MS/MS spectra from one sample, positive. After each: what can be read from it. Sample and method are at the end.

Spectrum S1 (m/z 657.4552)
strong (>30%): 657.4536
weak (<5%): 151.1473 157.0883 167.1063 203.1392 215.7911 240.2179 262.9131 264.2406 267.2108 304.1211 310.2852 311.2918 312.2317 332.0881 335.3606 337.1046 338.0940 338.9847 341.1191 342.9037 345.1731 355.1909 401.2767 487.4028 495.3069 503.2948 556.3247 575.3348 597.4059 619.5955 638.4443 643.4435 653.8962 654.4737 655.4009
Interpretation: The ion is C34H66NaO10+. This ion alone may not settle the call. tR 457 s.

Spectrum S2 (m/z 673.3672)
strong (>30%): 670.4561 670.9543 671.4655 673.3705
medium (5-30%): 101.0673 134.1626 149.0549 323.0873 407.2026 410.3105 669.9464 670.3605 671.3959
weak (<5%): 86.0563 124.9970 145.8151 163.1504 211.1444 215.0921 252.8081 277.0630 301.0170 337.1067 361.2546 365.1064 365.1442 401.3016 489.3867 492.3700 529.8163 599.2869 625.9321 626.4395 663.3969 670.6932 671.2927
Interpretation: Best ion formula, uncertain: C39H54NaO8+. This ion alone may not settle the call. Much of the strong signal is not assigned to this ion. tR 473 s.

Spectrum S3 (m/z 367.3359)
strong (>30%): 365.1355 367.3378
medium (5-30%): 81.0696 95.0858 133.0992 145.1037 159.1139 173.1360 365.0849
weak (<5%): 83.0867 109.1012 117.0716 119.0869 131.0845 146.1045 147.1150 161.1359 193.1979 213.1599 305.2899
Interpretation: The ion is C27H43+. This scan alone may not settle the call. Much of the strong signal is not assigned to this ion. tR 473 s.

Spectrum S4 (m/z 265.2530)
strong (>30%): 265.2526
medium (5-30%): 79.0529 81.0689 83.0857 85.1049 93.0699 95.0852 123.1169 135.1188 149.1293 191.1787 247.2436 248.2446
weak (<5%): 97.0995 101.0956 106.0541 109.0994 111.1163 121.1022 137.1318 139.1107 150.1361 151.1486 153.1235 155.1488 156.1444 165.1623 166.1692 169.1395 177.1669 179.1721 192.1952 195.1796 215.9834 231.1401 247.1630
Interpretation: Peaks explained: 123.1169 C9H15+, 95.0852 C7H11+, 83.0857 C6H11+, 81.0689 C6H9+. The ion is C18H33O+. tR 459 s.

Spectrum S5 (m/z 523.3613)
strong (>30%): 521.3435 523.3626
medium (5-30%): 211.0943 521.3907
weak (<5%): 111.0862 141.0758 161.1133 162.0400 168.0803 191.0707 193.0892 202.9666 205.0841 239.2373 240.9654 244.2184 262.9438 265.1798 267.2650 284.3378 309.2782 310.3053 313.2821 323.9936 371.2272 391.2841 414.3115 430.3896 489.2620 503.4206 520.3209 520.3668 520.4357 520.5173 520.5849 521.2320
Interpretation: Best ion formula, uncertain: C30H51O7+. This scan alone may not settle the call. tR 461 s.

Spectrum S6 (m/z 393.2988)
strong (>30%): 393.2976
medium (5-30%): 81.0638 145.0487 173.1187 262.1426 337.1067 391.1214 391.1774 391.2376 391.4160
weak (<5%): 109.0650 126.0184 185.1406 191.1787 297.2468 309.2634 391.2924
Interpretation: Best ion formula, uncertain: C24H41O4+. This scan alone may not settle the call. tR 464 s.

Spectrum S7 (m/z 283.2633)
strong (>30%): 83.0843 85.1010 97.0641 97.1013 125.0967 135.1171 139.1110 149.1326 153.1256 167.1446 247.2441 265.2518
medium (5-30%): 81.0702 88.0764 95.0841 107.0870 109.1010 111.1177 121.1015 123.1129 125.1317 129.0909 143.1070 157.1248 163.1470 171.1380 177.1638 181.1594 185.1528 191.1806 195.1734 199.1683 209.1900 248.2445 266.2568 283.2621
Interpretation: Fragment formulas: 265.2518 C18H33O+, 135.1171 C10H15+, 97.1013 C7H13+. The ion is C18H35O2+. tR 459 s.

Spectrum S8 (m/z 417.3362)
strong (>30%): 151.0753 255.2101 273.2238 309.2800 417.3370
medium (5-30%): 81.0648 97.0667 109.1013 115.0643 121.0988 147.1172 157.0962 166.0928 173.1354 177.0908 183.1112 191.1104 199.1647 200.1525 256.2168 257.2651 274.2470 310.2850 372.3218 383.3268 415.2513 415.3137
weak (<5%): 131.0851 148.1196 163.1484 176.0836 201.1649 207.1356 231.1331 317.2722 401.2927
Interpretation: Assigned ions: 255.2101 C19H27+, 151.0753 C9H11O2+. Ion C27H45O3+, likely [M+H]+ of C27H44O3; structure open. tR 464 s.

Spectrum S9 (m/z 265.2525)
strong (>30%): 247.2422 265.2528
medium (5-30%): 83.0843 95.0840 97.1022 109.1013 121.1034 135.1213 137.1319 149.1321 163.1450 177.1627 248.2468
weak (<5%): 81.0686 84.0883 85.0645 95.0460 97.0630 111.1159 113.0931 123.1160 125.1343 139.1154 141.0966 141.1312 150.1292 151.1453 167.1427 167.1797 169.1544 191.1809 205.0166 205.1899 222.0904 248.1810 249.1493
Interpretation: The ion is C18H33O+. This scan alone may not settle the call. tR 460 s.

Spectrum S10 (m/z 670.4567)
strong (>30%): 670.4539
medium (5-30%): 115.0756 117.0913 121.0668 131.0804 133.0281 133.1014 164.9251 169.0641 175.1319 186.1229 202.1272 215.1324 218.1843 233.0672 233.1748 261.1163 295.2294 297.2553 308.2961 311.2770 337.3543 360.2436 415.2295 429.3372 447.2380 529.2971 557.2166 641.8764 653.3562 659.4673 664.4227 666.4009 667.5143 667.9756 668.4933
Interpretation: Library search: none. Formula: undetermined. Low-mass fragments fit 131.0804 C5H11N2O2+, 117.0913 C6H13O2+, 115.0756 C6H11O2+. tR 466 s.

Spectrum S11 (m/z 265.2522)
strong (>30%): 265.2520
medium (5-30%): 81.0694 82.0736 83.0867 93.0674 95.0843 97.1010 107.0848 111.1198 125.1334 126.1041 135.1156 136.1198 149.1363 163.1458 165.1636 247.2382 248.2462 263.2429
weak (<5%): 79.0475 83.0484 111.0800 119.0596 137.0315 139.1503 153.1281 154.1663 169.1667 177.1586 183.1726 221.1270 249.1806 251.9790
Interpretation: Assigned ions: 97.1010 C7H13+, 81.0694 C6H9+. The ion is C18H33O+. tR 458 s.

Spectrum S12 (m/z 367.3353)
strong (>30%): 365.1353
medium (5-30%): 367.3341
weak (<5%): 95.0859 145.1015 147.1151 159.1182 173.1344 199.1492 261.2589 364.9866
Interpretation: The ion is C27H43+. This scan alone may not settle the call. Much of the strong signal is not assigned to this ion. tR 474 s.

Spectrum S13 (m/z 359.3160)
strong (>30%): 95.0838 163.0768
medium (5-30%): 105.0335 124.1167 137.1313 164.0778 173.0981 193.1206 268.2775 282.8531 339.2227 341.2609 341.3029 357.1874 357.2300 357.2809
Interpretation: Fragment formulas: 341.3029 C21H41O3+, 137.1313 C10H17+. Best ion formula, uncertain: C21H43O4+. tR 465 s.

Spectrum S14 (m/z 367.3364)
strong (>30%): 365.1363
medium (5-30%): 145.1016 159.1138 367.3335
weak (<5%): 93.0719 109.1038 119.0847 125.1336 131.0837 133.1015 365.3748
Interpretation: The ion is C27H43+. This scan alone may not settle the call. Much of the strong signal is not assigned to this ion. tR 471 s.

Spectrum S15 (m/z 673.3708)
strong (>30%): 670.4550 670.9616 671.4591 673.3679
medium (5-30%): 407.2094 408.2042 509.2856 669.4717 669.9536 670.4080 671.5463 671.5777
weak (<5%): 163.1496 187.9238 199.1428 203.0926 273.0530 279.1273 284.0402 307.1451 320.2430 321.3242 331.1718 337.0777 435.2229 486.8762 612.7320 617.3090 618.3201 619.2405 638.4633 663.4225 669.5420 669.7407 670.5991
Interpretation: Best ion formula, uncertain: C39H54NaO8+. This ion alone may not settle the call. Much of the strong signal is not assigned to this ion. tR 474 s.

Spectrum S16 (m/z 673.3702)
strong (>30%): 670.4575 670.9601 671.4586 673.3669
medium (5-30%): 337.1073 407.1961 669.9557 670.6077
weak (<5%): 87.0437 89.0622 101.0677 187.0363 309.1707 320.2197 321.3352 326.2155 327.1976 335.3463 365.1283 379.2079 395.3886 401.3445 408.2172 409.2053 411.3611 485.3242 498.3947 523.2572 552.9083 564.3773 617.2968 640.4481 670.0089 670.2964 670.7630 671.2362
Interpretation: Best ion formula, uncertain: C39H54NaO8+. This ion alone may not settle the call. Much of the strong signal is not assigned to this ion. tR 473 s.

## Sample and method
Source: Homo sapiens
Mass spectrometer: maXis
Material: feces
Project: Danone fermentation study
Repository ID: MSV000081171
